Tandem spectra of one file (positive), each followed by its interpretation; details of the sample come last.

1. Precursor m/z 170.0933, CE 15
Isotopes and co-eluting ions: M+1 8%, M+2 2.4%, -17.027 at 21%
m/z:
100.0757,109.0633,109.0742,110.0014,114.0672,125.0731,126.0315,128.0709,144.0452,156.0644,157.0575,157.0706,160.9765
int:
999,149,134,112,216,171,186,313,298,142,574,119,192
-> The ion is C7H12N3O2+. A better scan would help confirm this. Some main peaks are unassigned, so the spectrum may be mixed. It comes off at 1.2 min.

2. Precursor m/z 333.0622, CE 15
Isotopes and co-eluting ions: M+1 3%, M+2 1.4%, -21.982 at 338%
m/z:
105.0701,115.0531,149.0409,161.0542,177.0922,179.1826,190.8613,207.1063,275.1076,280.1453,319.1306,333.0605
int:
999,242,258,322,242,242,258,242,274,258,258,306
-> The ion is C12H14N4NaO4S+. Another ion of the same compound would help confirm this. It comes off at 7.8 min.

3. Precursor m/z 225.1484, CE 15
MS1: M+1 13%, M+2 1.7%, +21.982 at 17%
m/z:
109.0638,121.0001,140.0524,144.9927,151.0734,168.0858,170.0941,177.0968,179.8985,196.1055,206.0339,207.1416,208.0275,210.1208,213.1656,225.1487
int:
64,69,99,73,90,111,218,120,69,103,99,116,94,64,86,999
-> Tentative composition C13H21O3+. It comes off at 8.0 min.

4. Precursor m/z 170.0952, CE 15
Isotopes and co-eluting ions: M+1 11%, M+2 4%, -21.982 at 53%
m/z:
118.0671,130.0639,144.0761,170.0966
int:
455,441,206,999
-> The ion is C12H12N+. A better scan would help confirm this. It comes off at 8.6 min.

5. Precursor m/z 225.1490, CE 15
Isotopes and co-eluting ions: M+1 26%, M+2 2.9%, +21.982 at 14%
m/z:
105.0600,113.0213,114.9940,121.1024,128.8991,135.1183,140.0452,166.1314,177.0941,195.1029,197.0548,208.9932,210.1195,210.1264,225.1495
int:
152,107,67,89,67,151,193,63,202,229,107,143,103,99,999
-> Tentative composition C13H21O3+. A better scan would help confirm this. It comes off at 8.6 min.

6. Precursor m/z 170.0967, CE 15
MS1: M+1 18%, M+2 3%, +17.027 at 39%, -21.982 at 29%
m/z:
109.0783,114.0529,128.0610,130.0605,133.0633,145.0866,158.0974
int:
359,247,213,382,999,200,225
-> Tentative composition C12H12N+. A better scan would help confirm this. Some main peaks are unassigned, so the spectrum may be mixed. It comes off at 9.1 min.

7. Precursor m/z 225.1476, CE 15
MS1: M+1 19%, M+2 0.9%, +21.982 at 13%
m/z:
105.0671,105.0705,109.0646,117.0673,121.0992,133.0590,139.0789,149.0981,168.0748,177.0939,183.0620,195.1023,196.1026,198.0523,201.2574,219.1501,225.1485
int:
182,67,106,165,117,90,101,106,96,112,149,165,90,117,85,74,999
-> Tentative composition C13H21O3+. A better scan would help confirm this. It comes off at 9.3 min.

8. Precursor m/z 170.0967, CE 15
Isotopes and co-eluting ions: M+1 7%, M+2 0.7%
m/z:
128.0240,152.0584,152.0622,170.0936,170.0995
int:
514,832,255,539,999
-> The ion is C12H12N+. A better scan would help confirm this. It comes off at 9.3 min.

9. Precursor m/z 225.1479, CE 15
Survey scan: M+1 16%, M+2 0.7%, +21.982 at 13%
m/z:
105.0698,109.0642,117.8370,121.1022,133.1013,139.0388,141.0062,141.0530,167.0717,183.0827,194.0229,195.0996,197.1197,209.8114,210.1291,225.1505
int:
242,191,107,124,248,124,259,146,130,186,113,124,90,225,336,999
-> Tentative composition C13H21O3+. A better scan would help confirm this. It comes off at 9.6 min.

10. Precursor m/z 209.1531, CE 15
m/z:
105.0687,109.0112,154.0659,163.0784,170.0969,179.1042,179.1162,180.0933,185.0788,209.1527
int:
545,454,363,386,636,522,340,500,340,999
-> Tentative composition C13H21O2+. A better scan would help confirm this. Some main peaks are unassigned, so the spectrum may be mixed. The spectrum may be mixed. It comes off at 10.1 min.

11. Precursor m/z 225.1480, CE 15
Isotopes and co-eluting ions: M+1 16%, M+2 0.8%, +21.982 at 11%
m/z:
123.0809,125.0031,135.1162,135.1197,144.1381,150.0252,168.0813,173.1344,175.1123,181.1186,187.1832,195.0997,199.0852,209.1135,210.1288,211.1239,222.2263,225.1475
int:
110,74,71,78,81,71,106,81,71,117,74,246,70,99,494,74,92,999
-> Tentative composition C13H21O3+. A better scan would help confirm this. It comes off at 10.2 min.

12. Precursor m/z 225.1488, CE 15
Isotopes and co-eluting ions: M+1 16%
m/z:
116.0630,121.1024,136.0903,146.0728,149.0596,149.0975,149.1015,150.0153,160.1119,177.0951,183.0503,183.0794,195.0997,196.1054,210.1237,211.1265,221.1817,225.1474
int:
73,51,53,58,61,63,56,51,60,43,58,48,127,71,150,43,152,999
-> Tentative composition C13H21O3+. A better scan would help confirm this. It comes off at 10.8 min.

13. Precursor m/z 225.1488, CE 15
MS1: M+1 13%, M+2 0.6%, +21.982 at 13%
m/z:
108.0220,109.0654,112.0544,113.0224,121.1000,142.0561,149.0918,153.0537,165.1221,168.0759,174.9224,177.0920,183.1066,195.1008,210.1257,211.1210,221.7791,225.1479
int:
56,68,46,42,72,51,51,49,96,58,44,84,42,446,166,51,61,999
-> The ion is C13H21O3+. A better scan would help confirm this. Confidence 0.92. It comes off at 11.4 min.
Annotated peaks: 109.0654 C7H9O+ | 113.0224 C5H5O3+ | 121.1000 C9H13+ | 153.0537 C8H9O3+ (loss of C5H12) | 177.0920 C11H13O2+ (loss of C2H8O) | 195.1008 C11H15O3+ (loss of C2H6) | 225.1479 C13H21O3+ (precursor)
Candidates for C13H20O3 [M+H]+, with the chance of each: Methyl jasmonate, CCC=CCC1C(=O)CCC1CC(=O)OC 13% | butyl 2-formylbicyclo[2.2.1]heptane-2-carboxylate, CCCCOC(=O)C1(C=O)CC2CCC1C2 3% | other 84%

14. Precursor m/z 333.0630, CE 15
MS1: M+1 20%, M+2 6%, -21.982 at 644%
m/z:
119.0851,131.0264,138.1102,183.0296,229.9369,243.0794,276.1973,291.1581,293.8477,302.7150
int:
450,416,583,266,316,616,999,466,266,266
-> The ion is C12H14N4NaO4S+. Another ion of the same compound would help confirm this. It comes off at 11.9 min.

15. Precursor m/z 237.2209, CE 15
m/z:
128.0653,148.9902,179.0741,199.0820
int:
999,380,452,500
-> Tentative composition C16H29O+. Some main peaks are unassigned, so the spectrum may be mixed. The spectrum may be mixed. It comes off at 12.0 min.

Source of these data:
MS platform: Waters SYNAPT G2-S
